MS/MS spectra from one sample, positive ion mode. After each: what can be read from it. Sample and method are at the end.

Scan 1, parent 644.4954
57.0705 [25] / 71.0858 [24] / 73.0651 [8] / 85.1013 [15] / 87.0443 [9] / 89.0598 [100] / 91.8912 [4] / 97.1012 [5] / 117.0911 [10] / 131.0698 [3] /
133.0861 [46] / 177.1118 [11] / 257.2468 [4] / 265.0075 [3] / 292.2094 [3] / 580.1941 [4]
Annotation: Peaks explained: 133.0861 C6H13O3+, 89.0598 C4H9O2+. [M+NH4]+ of C32H66O11; a weak lead is CCCCCCCCCCCCOCCOCCOCCOCCOCCOCCOCCOCCOCCOCCO or something close to it. Likely class: Organooxygen compounds. Retention time: 5.8 min.
Structure candidates for C32H66O11 [M+NH4]+, most likely first: CCCCCCCCCCCCOCCOCCOCCOCCOCCOCCOCCOCCOCCOCCO 0.53 | other 0.47

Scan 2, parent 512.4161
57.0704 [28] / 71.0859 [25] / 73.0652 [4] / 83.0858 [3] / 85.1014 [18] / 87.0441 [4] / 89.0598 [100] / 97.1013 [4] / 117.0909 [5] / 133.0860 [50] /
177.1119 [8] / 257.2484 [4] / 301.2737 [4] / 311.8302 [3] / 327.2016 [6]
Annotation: [M+NH4]+ of C26H54O8; a weak lead is Dodecylheptaglycol, CCCCCCCCCCCCOCCOCCOCCOCCOCCOCCOCCO or something close to it. Retention time: 5.9 min.
Structure candidates for C26H54O8 [M+NH4]+, most likely first: Dodecylheptaglycol, CCCCCCCCCCCCOCCOCCOCCOCCOCCOCCOCCO 0.53 | other 0.47

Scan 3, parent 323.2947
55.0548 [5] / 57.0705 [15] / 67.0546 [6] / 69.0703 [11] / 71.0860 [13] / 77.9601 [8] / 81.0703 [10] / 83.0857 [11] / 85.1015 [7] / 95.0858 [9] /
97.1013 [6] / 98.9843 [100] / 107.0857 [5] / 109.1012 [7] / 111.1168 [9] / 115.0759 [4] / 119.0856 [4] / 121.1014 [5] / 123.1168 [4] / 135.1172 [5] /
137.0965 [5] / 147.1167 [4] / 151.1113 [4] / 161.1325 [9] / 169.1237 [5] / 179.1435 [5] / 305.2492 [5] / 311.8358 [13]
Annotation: Tentative composition C21H39O2+. Some main peaks are unassigned, so the spectrum may be mixed. Retention time: 5.9 min.

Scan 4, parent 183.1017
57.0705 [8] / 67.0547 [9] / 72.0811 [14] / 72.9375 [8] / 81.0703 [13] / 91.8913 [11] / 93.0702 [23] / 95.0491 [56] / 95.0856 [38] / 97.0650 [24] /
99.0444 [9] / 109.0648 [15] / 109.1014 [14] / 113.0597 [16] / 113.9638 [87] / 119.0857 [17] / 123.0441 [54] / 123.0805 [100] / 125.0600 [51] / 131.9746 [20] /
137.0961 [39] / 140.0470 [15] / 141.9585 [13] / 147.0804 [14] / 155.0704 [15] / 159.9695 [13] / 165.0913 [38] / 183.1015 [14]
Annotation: Precursor loses H2O to 165.0913, C2H4 to 155.0704, CH2O2 to 137.0961, CH2O2 + H2O to 119.0857. C10H15O3+; most likely C10H14O3 as [M+H]+. No structure assigned. Retention time: 5.6 min.

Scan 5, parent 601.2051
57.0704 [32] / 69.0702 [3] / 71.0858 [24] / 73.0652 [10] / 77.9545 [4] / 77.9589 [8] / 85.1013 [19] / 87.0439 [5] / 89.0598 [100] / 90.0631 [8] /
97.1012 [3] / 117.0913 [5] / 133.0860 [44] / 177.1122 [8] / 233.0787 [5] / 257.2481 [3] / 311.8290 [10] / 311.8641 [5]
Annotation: C32H34NaO10+; most likely C32H34O10 as [M+Na]+. No structure assigned. Another ion of the same compound would help confirm this. Retention time: 5.8 min.

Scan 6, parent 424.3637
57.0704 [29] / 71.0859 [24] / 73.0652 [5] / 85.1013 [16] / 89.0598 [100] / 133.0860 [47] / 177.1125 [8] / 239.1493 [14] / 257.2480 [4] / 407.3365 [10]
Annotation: [M+NH4]+ of C22H46O6; a weak lead is Laureth-5, CCCCCCCCCCCCOCCOCCOCCOCCOCCO or something close to it. Retention time: 5.9 min.
Structure candidates for C22H46O6 [M+NH4]+, most likely first: Laureth-5, CCCCCCCCCCCCOCCOCCOCCOCCOCCO 0.69 | CCCCCC(C)CCCCCOCCOCCOCCOCCOCCO 0.07 | CCCCCCCCC(C)CCOCCOCCOCCOCCOCCO 0.06 | CCCCCCC(C)CCCCOCCOCCOCCOCCOCCO 0.03 | other 0.15

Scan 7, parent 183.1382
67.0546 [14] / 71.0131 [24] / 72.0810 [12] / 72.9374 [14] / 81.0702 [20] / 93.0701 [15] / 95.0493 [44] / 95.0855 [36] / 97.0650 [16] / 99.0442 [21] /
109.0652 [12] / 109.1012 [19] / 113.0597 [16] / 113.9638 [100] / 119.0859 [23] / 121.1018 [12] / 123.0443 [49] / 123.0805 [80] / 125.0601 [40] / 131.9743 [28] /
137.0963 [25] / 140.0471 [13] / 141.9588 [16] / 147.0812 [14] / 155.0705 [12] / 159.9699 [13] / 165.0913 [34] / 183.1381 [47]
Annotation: Precursor loses C2H6O to 137.0963. Main product ions: 137.0963 C9H13O+, 125.0601 C7H9O2+, 119.0859 C9H11+, 95.0855 C7H11+, 95.0493 C6H7O+, 71.0131 C3H3O2+. C11H19O2+; most likely C11H18O2 as [M+H]+. No structure assigned. Retention time: 5.7 min.

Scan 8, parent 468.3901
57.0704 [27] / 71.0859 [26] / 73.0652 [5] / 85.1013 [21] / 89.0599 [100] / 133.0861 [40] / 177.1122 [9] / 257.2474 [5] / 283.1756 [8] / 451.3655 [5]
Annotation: Assigned ions: 85.1013 C6H13+, 71.0859 C5H11+, 57.0704 C4H9+. [M+NH4]+ of C24H50O7; a weak lead is Hexaethylene glycol monododecyl ether, CCCCCCCCCCCCOCCOCCOCCOCCOCCOCCO or something close to it. Retention time: 5.9 min.
Structure candidates for C24H50O7 [M+NH4]+, most likely first: Hexaethylene glycol monododecyl ether, CCCCCCCCCCCCOCCOCCOCCOCCOCCOCCO 0.57 | other 0.43

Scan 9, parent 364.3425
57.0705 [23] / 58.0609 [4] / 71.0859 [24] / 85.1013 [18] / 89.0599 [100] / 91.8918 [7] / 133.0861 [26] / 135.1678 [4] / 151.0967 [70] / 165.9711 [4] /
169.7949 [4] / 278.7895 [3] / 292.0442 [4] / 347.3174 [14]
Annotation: [M+NH4]+ of C20H42O4; a weak lead is 2-[2-(2-tetradecoxyethoxy)ethoxy]ethanol, CCCCCCCCCCCCCCOCCOCCOCCO or something close to it. Retention time: 5.9 min.
Structure candidates for C20H42O4 [M+NH4]+, most likely first: 2-[2-(2-tetradecoxyethoxy)ethoxy]ethanol, CCCCCCCCCCCCCCOCCOCCOCCO 0.39 | other 0.61

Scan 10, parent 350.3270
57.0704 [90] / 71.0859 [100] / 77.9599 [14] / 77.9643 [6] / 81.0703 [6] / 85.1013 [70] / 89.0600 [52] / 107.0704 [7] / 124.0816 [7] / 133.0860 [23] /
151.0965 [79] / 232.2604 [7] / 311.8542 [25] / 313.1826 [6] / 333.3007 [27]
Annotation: Precursor loses NH3 to 333.3007. Main product ions: 151.0965 C6H15O4+, 71.0859 C5H11+, 57.0704 C4H9+. [M+NH4]+ of C19H40O4; a weak lead is 2-[2-(2-tridecoxyethoxy)ethoxy]ethanol, CCCCCCCCCCCCCOCCOCCOCCO or something close to it. Retention time: 5.8 min.
Structure candidates for C19H40O4 [M+NH4]+, most likely first: 2-[2-(2-tridecoxyethoxy)ethoxy]ethanol, CCCCCCCCCCCCCOCCOCCOCCO 0.56 | 2-[2-[2-(11-methyldodecoxy)ethoxy]ethoxy]ethanol, CC(C)CCCCCCCCCCOCCOCCOCCO 0.07 | other 0.37

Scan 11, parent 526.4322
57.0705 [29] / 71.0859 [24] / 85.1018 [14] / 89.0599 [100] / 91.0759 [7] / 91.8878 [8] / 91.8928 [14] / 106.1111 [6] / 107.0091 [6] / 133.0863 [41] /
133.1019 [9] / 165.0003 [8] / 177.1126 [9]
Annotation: [M+NH4]+ of C27H56O8; a weak lead is CCCCCCCCCCCCCOCCOCCOCCOCCOCCOCCOCCO or something close to it. Likely class: Organooxygen compounds. Retention time: 5.7 min.
Structure candidates for C27H56O8 [M+NH4]+, most likely first: CCCCCCCCCCCCCOCCOCCOCCOCCOCCOCCOCCO 0.68 | CC(C)CCCCCCCCCCOCCOCCOCCOCCOCCOCCOCCO 0.04 | other 0.28

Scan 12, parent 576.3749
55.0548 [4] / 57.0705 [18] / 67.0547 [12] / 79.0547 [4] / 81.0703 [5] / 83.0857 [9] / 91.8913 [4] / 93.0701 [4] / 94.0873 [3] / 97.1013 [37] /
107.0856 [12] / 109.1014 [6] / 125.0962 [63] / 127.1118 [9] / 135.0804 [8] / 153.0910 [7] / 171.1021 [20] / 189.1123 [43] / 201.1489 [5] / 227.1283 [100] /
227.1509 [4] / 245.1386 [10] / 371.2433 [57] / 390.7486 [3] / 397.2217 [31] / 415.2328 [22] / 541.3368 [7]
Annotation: Main product ions: 371.2433 C20H35O6+, 227.1283 C12H19O4+, 125.0962 C8H13O+. Tentative composition C29H54NO10+. Retention time: 5.7 min.

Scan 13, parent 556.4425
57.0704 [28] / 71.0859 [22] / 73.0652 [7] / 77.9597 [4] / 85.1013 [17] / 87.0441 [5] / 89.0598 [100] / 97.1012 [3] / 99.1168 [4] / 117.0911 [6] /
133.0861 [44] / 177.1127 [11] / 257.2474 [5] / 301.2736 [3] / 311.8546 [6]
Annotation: Fragments: 133.0861 C6H13O3+, 89.0598 C4H9O2+, 71.0859 C5H11+, 57.0704 C4H9+. [M+NH4]+ of C28H58O9; probably Octaethylene glycol monododecyl ether, CCCCCCCCCCCCOCCOCCOCCOCCOCCOCCOCCOCCO or a near isomer. Retention time: 5.8 min.
Structure candidates for C28H58O9 [M+NH4]+, most likely first: Octaethylene glycol monododecyl ether, CCCCCCCCCCCCOCCOCCOCCOCCOCCOCCOCCOCCO 0.74 | other 0.26

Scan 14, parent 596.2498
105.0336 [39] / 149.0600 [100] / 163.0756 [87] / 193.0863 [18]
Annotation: Fragment formulas: 163.0756 C10H11O2+, 149.0600 C9H9O2+, 105.0336 C7H5O+. C32H38NO10+; most likely C32H34O10 as [M+NH4]+. No structure assigned. Retention time: 5.8 min.

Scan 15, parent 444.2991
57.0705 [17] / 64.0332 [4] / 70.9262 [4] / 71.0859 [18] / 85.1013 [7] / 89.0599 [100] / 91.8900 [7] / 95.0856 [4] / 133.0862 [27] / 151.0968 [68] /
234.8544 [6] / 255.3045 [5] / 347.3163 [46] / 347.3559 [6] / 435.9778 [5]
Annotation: [M+NH4]+ of C20H42O7S; a weak lead is 2-[2-(2-tetradecoxyethoxy)ethoxy]ethyl hydrogen sulfate, CCCCCCCCCCCCCCOCCOCCOCCOS(=O)(=O)O or something close to it. Retention time: 5.9 min.
Structure candidates for C20H42O7S [M+NH4]+, most likely first: 2-[2-(2-tetradecoxyethoxy)ethoxy]ethyl hydrogen sulfate, CCCCCCCCCCCCCCOCCOCCOCCOS(=O)(=O)O 0.69 | other 0.31

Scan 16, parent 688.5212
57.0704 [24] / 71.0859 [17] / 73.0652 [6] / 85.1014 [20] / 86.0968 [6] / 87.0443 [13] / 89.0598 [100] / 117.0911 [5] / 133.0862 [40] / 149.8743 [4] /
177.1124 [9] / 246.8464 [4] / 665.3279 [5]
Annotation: Fragments: 133.0862 C6H13O3+, 89.0598 C4H9O2+. [M+NH4]+ of C34H70O12; a weak lead is CCCCCCCCCCCCOCCOCCOCCOCCOCCOCCOCCOCCOCCOCCOCCO or something close to it. Retention time: 5.8 min.
Structure candidates for C34H70O12 [M+NH4]+, most likely first: CCCCCCCCCCCCOCCOCCOCCOCCOCCOCCOCCOCCOCCOCCOCCO 0.57 | other 0.43

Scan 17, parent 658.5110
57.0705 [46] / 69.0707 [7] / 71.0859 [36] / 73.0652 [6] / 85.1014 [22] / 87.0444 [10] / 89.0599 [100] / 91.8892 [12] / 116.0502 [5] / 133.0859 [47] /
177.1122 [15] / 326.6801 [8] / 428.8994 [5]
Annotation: [M+NH4]+ of C33H68O11; a weak lead is C13-Alcohol-10-ethoxylate, CCCCCCCCCCCCCOCCOCCOCCOCCOCCOCCOCCOCCOCCOCCO or something close to it. Retention time: 5.7 min.
Structure candidates for C33H68O11 [M+NH4]+, most likely first: C13-Alcohol-10-ethoxylate, CCCCCCCCCCCCCOCCOCCOCCOCCOCCOCCOCCOCCOCCOCCO 0.38 | CC(C)CCCCCCCCCCOCCOCCOCCOCCOCCOCCOCCOCCOCCOCCO 0.04 | other 0.58

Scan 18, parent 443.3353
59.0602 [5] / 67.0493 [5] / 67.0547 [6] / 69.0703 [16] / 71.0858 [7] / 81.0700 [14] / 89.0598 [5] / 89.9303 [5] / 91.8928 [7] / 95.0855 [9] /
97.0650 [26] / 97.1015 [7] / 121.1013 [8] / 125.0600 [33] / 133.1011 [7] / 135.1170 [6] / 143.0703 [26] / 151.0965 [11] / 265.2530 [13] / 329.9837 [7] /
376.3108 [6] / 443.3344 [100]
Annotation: C23H48NaO6+; most likely C23H48O6 as [M+Na]+. No structure assigned. Likely class: Organooxygen compounds. Another ion of the same compound would help confirm this. Retention time: 5.9 min.

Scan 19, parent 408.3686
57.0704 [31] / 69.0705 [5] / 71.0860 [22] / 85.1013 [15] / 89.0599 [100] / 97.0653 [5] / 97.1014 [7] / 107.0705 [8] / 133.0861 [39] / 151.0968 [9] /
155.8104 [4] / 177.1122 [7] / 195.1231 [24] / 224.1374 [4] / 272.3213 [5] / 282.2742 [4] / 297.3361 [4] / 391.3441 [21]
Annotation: [M+NH4]+ of C22H46O5; a weak lead is 2-[2-[2-(2-tetradecoxyethoxy)ethoxy]ethoxy]ethanol, CCCCCCCCCCCCCCOCCOCCOCCOCCO or something close to it. Retention time: 5.9 min.
Structure candidates for C22H46O5 [M+NH4]+, most likely first: 2-[2-[2-(2-tetradecoxyethoxy)ethoxy]ethoxy]ethanol, CCCCCCCCCCCCCCOCCOCCOCCOCCO 0.69 | other 0.31

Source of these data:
Species: Homo sapiens
Acquired on: Q Exactive
This injection: material: skin swab
Title: Pharm vs Control Skin study
MassIVE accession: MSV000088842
